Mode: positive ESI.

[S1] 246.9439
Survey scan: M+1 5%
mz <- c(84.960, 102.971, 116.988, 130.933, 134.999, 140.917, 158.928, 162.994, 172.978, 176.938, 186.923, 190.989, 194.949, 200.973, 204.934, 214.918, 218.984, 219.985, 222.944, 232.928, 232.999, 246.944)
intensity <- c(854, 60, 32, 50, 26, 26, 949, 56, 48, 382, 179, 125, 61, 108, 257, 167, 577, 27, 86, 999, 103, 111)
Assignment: Likely inorganic or metal-containing ion. Elutes at 11.5 min. Collision energy 40.

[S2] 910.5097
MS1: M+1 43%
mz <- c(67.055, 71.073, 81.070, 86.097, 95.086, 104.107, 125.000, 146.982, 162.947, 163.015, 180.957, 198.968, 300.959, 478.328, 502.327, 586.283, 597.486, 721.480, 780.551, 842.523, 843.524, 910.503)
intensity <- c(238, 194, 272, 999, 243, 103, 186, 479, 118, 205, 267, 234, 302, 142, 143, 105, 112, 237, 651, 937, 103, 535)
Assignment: By mass alone: 104.107 C5H14NO+, 95.086 C7H11+, 86.097 C5H12N+, 81.070 C6H9+, 67.055 C5H7+. Formula: undetermined. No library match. Elutes at 11.5 min. Collision energy 40.

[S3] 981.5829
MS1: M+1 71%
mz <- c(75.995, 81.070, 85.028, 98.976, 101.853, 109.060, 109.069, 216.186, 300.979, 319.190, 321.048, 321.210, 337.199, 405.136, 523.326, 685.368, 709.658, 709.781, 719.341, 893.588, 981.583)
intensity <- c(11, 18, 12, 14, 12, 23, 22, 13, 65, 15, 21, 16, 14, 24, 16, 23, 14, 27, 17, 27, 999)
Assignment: By mass alone: 85.028 C4H5O2+, 81.070 C6H9+. Formula: undetermined. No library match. Elutes at 11.5 min. Collision energy 40.

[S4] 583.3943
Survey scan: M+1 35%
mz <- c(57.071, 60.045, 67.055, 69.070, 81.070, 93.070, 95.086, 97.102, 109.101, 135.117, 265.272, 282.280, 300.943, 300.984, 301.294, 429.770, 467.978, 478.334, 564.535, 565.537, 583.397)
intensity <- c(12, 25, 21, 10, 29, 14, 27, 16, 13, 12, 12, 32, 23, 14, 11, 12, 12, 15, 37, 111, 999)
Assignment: By mass alone: 135.117 C10H15+, 109.101 C8H13+, 97.102 C7H13+, 95.086 C7H11+, 93.070 C7H9+, 81.070 C6H9+, 69.070 C5H9+, 67.055 C5H7+, 60.045 C2H6NO+, 57.071 C4H9+. Formula: undetermined. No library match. Elutes at 11.5 min. Collision energy 40.

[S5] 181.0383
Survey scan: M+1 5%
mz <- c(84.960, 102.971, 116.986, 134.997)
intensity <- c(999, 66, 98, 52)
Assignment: Likely inorganic or metal-containing ion. Elutes at 11.5 min. Collision energy 40.

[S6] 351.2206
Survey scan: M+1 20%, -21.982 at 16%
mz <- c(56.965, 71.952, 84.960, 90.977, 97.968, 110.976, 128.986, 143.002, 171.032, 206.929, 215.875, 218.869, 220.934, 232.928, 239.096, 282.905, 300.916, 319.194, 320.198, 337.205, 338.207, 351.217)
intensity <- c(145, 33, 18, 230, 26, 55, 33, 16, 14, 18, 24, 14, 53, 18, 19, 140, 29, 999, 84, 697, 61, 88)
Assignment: Losses from the precursor: CH4O to 319.194. Candidate ion formulas, none certain: C17H35O5S+ (score 0.29, explains 47%). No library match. Elutes at 11.5 min. Collision energy 40.

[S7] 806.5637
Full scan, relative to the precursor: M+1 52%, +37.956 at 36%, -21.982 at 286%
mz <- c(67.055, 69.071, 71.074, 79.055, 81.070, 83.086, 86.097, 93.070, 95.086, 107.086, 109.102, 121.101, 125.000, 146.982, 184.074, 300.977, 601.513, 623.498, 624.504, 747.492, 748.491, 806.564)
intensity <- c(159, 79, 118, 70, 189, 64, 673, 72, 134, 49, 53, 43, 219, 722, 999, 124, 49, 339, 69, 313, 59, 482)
ion <- c("C5H7+", "C5H9+", NA, "C6H7+", "C6H9+", "C6H11+", "C5H12N+", "C7H9+", "C7H11+", "C8H11+", "C8H13+", "C9H13+", NA, "C2H5NaO4P+", NA, NA, NA, NA, NA, NA, "C40H72NNaO8P+", "C44H82NNaO8P+ precursor")
Assignment: Best ion formula, uncertain: C44H82NNaO8P+. Class: Glycerophospholipids. This scan alone may not settle the call. Elutes at 11.5 min. Collision energy 40.

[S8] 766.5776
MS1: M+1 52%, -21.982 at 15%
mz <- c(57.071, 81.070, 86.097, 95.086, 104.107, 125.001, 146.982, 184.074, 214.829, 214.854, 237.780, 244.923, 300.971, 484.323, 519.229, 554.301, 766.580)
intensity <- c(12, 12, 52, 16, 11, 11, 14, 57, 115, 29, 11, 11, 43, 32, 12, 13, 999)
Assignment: By mass alone: 104.107 C5H14NO+, 95.086 C7H11+, 86.097 C5H12N+, 81.070 C6H9+, 57.071 C4H9+. Formula: undetermined. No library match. Elutes at 11.5 min. Collision energy 40.

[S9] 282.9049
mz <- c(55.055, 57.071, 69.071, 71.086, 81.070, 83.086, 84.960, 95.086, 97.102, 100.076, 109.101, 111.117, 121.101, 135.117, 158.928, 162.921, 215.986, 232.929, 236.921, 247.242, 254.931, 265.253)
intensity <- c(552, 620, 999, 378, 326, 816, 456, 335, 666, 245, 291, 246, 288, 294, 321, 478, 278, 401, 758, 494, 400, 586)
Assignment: By mass alone: 81.070 C6H9+, 71.086 C5H11+, 69.071 C5H9+, 57.071 C4H9+, 55.055 C4H7+. Formula: undetermined. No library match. The spectrum may be mixed. Elutes at 11.5 min. Collision energy 40.

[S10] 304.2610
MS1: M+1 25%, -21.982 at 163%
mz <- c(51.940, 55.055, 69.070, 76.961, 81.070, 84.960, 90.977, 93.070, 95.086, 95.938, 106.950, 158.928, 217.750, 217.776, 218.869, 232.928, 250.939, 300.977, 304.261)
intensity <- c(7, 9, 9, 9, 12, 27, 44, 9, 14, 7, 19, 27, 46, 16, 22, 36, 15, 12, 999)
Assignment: Best ion formula, uncertain: C18H35NNaO+. Another ion of the same compound would help confirm this. Elutes at 11.5 min. Collision energy 40.

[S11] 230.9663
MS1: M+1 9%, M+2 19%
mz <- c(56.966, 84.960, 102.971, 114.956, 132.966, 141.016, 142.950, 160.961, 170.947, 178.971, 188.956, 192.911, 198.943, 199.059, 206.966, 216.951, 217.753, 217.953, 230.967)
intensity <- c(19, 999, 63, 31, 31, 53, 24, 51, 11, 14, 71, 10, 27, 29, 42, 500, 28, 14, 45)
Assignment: Likely inorganic or metal-containing ion. Elutes at 11.5 min. Collision energy 40.

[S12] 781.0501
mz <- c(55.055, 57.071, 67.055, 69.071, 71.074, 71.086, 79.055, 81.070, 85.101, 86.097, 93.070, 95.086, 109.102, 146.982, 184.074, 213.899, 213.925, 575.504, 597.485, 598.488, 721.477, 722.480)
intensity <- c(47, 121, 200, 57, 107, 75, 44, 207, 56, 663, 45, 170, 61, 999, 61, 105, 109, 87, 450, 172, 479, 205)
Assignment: By mass alone: 109.102 C8H13+, 95.086 C7H11+, 86.097 C5H12N+, 85.101 C6H13+, 81.070 C6H9+, 71.086 C5H11+, 69.071 C5H9+, 67.055 C5H7+, 57.071 C4H9+. Formula: undetermined. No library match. The spectrum may be mixed. Elutes at 11.5 min. Collision energy 40.

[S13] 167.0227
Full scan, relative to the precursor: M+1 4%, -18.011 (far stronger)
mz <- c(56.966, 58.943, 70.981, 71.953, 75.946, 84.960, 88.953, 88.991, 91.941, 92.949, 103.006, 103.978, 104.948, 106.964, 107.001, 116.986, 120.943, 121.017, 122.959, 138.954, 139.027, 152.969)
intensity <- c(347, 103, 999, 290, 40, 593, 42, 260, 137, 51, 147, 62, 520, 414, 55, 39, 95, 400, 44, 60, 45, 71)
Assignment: Likely inorganic or metal-containing ion. Elutes at 11.5 min. Collision energy 40.

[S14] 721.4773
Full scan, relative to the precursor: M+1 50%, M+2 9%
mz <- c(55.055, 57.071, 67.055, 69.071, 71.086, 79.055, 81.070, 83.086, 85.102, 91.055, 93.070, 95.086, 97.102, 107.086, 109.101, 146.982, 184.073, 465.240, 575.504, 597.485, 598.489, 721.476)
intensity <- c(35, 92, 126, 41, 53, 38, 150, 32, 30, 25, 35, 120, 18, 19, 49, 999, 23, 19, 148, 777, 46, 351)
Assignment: By mass alone: 95.086 C7H11+, 81.070 C6H9+, 71.086 C5H11+, 67.055 C5H7+, 57.071 C4H9+. Candidate ion formulas, none certain: C39H71NaO8P+ (score 0.44, explains 100%). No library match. Elutes at 11.5 min. Collision energy 40.

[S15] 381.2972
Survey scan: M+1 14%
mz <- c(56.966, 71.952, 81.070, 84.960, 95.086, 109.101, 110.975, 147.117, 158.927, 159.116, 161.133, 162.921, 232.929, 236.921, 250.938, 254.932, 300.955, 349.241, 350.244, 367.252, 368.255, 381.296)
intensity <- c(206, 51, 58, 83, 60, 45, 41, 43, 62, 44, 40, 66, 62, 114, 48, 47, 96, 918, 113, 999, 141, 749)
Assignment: By mass alone: 95.086 C7H11+, 81.070 C6H9+. Formula: undetermined. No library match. Elutes at 11.5 min. Collision energy 40.

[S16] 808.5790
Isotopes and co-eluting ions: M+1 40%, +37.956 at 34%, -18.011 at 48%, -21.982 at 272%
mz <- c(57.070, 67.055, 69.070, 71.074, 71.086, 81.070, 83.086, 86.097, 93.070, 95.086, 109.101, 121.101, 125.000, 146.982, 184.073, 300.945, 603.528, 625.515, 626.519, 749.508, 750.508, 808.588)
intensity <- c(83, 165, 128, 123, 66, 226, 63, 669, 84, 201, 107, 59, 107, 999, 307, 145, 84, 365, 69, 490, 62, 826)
ion <- c("C4H9+", "C5H7+", "C5H9+", NA, "C5H11+", "C6H9+", "C6H11+", "C5H12N+", "C7H9+", "C7H11+", "C8H13+", "C9H13+", NA, "C2H5NaO4P+", NA, NA, NA, NA, NA, NA, NA, "C44H84NNaO8P+ precursor")
Assignment: Likely formula C44H84NO8P ([M+Na]+, ion C44H84NNaO8P+). Elutes at 11.5 min. Collision energy 40.

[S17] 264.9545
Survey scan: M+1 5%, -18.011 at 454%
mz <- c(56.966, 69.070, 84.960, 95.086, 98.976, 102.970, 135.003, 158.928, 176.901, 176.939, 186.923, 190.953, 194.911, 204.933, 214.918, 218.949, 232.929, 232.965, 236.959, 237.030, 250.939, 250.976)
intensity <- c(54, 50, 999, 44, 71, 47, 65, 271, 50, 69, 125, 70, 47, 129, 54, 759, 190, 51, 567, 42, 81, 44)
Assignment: Likely inorganic or metal-containing ion. Elutes at 11.5 min. Collision energy 40.

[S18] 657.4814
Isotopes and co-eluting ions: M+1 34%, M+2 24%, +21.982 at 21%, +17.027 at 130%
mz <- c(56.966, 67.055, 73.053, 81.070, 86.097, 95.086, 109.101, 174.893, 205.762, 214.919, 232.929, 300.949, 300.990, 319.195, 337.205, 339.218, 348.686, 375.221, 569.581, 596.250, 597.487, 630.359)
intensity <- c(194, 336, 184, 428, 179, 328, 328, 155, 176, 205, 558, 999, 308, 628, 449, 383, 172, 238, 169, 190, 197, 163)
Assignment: By mass alone: 109.101 C8H13+, 95.086 C7H11+, 86.097 C5H12N+, 81.070 C6H9+, 67.055 C5H7+. Often a marker: 86.097 (leucine or isoleucine immonium); isomers are possible. Formula: undetermined. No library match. Elutes at 11.5 min. Collision energy 40.

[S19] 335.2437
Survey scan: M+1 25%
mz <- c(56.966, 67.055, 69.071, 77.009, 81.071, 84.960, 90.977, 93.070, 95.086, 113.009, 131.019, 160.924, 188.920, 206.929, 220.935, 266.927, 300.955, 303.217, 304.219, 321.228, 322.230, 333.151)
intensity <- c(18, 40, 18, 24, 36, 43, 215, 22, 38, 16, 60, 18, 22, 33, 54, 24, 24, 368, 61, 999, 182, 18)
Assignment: Candidate ion formulas, none certain: C17H35O6+ (score 0.57, explains 46%). Top candidate: [M+H]+ of C17H34O6. Assuming C17H35O6+: peaks explained: 321.228 C16H33O6+, 303.217 C16H31O5+. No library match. Elutes at 11.5 min. Collision energy 40.

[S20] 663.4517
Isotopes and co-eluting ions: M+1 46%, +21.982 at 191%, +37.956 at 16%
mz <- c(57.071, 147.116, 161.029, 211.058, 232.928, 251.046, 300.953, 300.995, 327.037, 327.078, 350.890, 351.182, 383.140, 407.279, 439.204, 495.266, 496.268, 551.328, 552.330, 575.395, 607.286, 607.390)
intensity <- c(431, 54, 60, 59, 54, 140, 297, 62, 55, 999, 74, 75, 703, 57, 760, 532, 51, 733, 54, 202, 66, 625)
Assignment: Losses from the precursor: C4H8 to 607.390. By mass alone: 57.071 C4H9+. Formula: undetermined. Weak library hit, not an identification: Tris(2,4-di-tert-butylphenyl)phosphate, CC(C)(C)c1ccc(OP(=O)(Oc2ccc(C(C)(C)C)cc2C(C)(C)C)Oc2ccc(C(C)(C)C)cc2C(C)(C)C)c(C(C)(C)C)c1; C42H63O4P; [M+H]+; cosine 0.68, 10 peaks. Elutes at 11.5 min. Collision energy 40.

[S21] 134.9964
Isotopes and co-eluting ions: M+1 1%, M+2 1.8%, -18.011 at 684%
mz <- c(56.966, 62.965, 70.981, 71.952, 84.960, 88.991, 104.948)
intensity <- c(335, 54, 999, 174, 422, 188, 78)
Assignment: Likely inorganic or metal-containing ion. Elutes at 11.5 min. Collision energy 40.

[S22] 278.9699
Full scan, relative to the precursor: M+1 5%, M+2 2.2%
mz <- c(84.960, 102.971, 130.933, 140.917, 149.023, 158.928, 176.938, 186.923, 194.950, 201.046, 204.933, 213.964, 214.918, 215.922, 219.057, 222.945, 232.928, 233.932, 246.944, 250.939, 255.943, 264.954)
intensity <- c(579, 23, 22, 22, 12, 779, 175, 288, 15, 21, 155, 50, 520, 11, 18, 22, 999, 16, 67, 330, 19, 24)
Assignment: Likely inorganic or metal-containing ion. Elutes at 11.5 min. Collision energy 40.

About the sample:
Species: Triticum aestivum
Instrument: Thermo Q Exactive HF-X Orbitrap
Run details: material: grain; method: positive polarity, C18; strain: Zhengmai 7698; extract: 80% methanol; cultivar: ZM7698; chromatography: Reversed phase; Thermo Hypersil GOLD C18 (100 x 2.1mm, 1.9um)
Dataset: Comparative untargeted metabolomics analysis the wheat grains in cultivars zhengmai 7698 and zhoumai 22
